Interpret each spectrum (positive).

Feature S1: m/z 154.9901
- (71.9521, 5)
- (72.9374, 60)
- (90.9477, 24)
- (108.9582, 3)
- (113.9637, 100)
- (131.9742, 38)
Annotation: Reads as inorganic or metal-containing ion. RT = 405 s

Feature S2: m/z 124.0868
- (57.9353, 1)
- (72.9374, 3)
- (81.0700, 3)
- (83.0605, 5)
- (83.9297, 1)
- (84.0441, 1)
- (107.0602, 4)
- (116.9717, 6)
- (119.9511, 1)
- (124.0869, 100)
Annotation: Ion formula C6H10N3+; adduct and structure open. RT = 405 s

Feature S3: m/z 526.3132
- (57.0703, 13) = C4H9+
- (85.1013, 7) = C6H13+
- (88.0393, 62) = C3H6NO2+
- (95.0855, 9) = C7H11+
- (98.9841, 10) = H4O4P+
- (106.0497, 37) = C3H8NO3+
- (155.0105, 31) = C3H8O5P+
- (341.3050, 100) = C21H41O3+
- (354.3019, 8)
- (371.3654, 8)
Annotation: A weak lead: LPS 18:0, C24H48NO9P, [M+H]+. RT = 405 s

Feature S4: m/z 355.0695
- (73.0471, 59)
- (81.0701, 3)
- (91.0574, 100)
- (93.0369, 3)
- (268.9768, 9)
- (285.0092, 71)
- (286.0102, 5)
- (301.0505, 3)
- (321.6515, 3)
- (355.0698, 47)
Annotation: Reads as siloxane background ion. RT = 406 s

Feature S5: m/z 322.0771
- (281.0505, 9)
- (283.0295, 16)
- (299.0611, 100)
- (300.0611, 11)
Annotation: Reads as siloxane background ion. RT = 406 s

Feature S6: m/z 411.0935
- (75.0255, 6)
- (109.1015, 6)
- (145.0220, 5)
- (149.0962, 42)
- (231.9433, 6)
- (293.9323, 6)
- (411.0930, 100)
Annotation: By mass alone: 149.0962 C10H13O+, 109.1015 C8H13+. RT = 407 s

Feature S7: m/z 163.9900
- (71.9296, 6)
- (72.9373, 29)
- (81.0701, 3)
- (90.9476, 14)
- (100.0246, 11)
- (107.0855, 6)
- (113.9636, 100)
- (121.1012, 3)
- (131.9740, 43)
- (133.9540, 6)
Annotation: Reads as inorganic or metal-containing ion. RT = 409 s

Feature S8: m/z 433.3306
- (147.1166, 9) = C11H15+
- (159.1167, 8) = C12H15+
- (161.1323, 11) = C12H17+
- (255.2104, 82) = C19H27+
- (256.2140, 8)
- (273.2209, 100) = C19H29O+
- (274.2242, 9)
- (357.2784, 8) = C24H37O2+ (C3H8O2 lost)
- (415.3202, 29) = C27H43O3+ (H2O lost)
- (433.3311, 17) = precursor
Annotation: [M+H]+ of C27H44O4; a weak lead is Barbourgenin, CC1C2C(CC3C4CCC5CC(O)CCC5(C)C4CCC32C)OC12CCC(CO)CO2 or something close to it. RT = 410 s

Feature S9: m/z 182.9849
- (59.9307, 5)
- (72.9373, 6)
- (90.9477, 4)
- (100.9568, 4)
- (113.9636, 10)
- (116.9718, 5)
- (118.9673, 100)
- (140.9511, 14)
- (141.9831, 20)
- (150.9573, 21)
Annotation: Reads as inorganic or metal-containing ion. RT = 410 s

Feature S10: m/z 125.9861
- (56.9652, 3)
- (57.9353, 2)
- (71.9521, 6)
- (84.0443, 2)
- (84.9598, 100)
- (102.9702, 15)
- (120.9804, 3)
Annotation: Reads as calcium adduct ion (CaC3H4NO2+). RT = 411 s

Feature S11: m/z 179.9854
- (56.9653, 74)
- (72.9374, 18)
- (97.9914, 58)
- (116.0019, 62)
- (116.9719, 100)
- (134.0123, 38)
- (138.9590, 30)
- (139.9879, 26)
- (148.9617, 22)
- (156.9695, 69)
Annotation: Reads as inorganic or metal-containing ion. RT = 413 s

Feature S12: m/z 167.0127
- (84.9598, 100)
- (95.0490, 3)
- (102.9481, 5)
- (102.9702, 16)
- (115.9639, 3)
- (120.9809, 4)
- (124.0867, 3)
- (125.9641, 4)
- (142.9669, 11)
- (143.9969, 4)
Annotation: Reads as inorganic or metal-containing ion. RT = 415 s

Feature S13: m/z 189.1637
- (95.0855, 10) = C7H11+ (C7H10 lost)
- (105.0705, 7) = C8H9+ (C6H12 lost)
- (107.0854, 9) = C8H11+ (C6H10 lost)
- (119.0858, 29) = C9H11+ (C5H10 lost)
- (121.1013, 9) = C9H13+ (C5H8 lost)
- (133.1008, 41) = C10H13+ (C4H8 lost)
- (147.1164, 38) = C11H15+ (C3H6 lost)
- (149.0233, 53)
- (161.1322, 8) = C12H17+ (C2H4 lost)
- (189.1639, 100) = precursor
Annotation: Ion formula C14H21+; adduct and structure open. RT = 416 s.
Ranked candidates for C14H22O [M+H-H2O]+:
  9% C=C(C)C1CCC2(C)CCC(O)C=C2C1
  3% CC1(O)CCC2C=CCC3C(C21)C3(C)C (in silico)
  3% CC1=CC2(C=CC(C)O2)C(C(C)C)CC1
  85% none of these

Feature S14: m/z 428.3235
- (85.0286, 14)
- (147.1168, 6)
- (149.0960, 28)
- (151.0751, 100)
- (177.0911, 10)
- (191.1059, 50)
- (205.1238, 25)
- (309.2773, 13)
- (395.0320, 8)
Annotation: Tentative composition C28H43O3+. Class: Prenol lipids. What was isolated is the M+1 isotope of that ion. RT = 416 s

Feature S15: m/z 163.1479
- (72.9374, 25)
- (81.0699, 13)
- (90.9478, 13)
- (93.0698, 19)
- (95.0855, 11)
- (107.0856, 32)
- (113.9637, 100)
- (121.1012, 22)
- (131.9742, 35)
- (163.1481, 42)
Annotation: Ion formula C12H19+; adduct and structure open. A better scan would help confirm this. Much of the strong signal is not assigned to this ion. RT = 418 s

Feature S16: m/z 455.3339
- (52.9671, 1)
- (54.9183, 1)
- (115.0365, 30) = C3H8NaO3+
- (180.0704, 1)
- (270.2138, 1)
- (367.6801, 1)
- (438.3397, 1)
- (455.3340, 100) = precursor
Annotation: Tentative composition C24H48NaO6+. RT = 421 s

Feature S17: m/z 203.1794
- (95.0854, 46) = C7H11+
- (105.0699, 23) = C8H9+ (C7H14 lost)
- (107.0854, 11) = C8H11+ (C7H12 lost)
- (109.1010, 11) = C8H13+ (C7H10 lost)
- (111.9684, 60)
- (129.9788, 12)
- (133.1011, 32) = C10H13+ (C5H10 lost)
- (147.1169, 48) = C11H15+ (C4H8 lost)
- (161.1326, 24) = C12H17+ (C3H6 lost)
- (203.1794, 100) = precursor
Annotation: Ion formula C15H23+; adduct and structure open. RT = 422 s

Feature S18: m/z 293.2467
- (67.0546, 75) = C5H7+
- (69.0702, 16) = C5H9+
- (81.0700, 100) = C6H9+
- (95.0856, 94) = C7H11+
- (109.1012, 50) = C8H13+
- (121.1012, 16) = C9H13+
- (123.1167, 27) = C9H15+
- (137.1324, 16) = C10H17+
- (261.2216, 15) = C18H29O+ (CH4O lost)
- (293.2469, 33) = precursor
Annotation: Likely the lipid FA 18:3 methyl ester (C19H32O2, [M+H]+). RT = 423 s

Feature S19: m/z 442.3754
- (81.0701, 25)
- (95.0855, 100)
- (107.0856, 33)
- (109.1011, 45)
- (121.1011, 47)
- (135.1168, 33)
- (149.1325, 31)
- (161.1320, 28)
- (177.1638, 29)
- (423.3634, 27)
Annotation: Ion formula C30H49O2+; adduct and structure open. Class: Prenol lipids. What was isolated is the M+1 isotope of that ion. RT = 425 s

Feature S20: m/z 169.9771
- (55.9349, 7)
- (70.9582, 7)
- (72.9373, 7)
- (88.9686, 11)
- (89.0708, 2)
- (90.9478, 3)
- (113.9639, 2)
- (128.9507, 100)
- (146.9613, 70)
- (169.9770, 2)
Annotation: Reads as inorganic or metal-containing ion. RT = 425 s

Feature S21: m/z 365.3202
- (81.0700, 16) = C6H9+
- (95.0856, 22) = C7H11+
- (109.1011, 12) = C8H13+
- (133.1010, 14) = C10H13+
- (149.1327, 13) = C11H17+
- (159.1167, 14) = C12H15+
- (175.1476, 13) = C13H19+
- (187.1474, 13) = C14H19+
- (201.1640, 24) = C15H21+
- (365.3200, 100) = precursor
Annotation: Tentative composition C27H41+. RT = 427 s

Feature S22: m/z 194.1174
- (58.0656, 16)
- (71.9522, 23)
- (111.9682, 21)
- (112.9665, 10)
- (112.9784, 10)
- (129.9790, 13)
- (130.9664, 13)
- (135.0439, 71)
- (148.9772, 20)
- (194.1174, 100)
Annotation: Tentatively (4-carboxyphenyl)methyl-trimethylazanium, C[N+](C)(C)Cc1ccc(C(=O)O)cc1 (C11H16NO2, [M]+). RT = 431 s

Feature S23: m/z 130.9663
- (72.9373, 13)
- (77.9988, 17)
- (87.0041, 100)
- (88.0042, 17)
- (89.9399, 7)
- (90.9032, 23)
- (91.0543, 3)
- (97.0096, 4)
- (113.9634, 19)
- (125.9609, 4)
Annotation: Reads as inorganic or metal-containing ion. RT = 432 s

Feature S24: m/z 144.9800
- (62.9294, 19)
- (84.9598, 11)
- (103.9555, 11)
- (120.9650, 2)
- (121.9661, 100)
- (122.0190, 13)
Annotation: Reads as inorganic or metal-containing ion. RT = 433 s

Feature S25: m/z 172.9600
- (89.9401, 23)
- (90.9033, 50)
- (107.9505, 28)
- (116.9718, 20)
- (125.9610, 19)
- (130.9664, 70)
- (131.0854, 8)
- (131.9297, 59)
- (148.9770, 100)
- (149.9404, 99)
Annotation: Reads as inorganic or metal-containing ion. RT = 434 s

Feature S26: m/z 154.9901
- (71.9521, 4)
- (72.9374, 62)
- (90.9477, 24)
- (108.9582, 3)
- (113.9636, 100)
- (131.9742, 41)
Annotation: Reads as inorganic or metal-containing ion. RT = 435 s

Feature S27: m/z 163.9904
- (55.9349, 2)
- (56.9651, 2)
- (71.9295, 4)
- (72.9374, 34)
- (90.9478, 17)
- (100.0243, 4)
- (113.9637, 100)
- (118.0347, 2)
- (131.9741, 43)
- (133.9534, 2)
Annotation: Reads as inorganic or metal-containing ion. RT = 440 s

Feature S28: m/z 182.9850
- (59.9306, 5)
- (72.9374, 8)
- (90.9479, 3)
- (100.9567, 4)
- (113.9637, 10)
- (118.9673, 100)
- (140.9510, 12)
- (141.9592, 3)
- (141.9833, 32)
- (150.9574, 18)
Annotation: Reads as inorganic or metal-containing ion. RT = 441 s

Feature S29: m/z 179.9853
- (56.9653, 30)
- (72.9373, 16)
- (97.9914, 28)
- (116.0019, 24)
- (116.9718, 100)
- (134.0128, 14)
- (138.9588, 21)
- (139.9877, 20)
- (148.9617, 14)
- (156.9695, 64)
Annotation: Reads as inorganic or metal-containing ion. RT = 444 s

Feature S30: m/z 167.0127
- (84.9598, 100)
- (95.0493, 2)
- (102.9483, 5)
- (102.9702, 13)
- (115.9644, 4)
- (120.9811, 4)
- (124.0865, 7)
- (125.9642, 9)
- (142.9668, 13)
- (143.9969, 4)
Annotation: Reads as inorganic or metal-containing ion. RT = 448 s

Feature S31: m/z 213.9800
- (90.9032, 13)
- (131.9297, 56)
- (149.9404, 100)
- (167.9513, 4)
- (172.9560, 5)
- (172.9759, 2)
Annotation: Reads as inorganic or metal-containing ion. RT = 449 s

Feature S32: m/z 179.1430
- (56.9652, 43)
- (67.0547, 45) = C5H7+
- (81.0701, 61) = C6H9+ (C6H10O lost)
- (91.0543, 35) = C7H7+ (C5H12O lost)
- (93.0700, 37) = C7H9+ (C5H10O lost)
- (95.0856, 51) = C7H11+ (C5H8O lost)
- (97.9915, 41)
- (138.9587, 41)
- (156.9695, 100)
- (179.1431, 88) = precursor
Annotation: Ion formula C12H19O+; adduct and structure open. RT = 450 s

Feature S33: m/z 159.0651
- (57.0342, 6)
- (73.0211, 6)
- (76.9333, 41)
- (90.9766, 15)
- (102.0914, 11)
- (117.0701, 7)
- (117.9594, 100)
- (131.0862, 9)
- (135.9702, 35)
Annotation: Reads as inorganic or metal-containing ion. A better scan would help confirm this. RT = 451 s

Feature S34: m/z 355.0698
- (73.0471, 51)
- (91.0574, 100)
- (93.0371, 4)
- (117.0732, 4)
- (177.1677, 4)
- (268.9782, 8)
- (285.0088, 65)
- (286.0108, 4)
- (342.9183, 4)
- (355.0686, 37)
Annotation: Reads as siloxane background ion. RT = 453 s

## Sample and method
Sample origin: Mus musculus
MS platform: Q Exactive
Study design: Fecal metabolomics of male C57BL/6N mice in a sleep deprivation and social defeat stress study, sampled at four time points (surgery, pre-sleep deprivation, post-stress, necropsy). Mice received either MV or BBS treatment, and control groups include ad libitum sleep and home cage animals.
This injection: extract: methanol-water (1:1); latitude and longitude as deposited: 42.06 N, 87.67 W; treatment: BBS (control); material: stool; sleep: sleep deprivation; strain: C57BL/6N; method: C18 reverse phase, positive mode, Q Exactive; time: post stress
Study: ONR Primary - Stool
Repository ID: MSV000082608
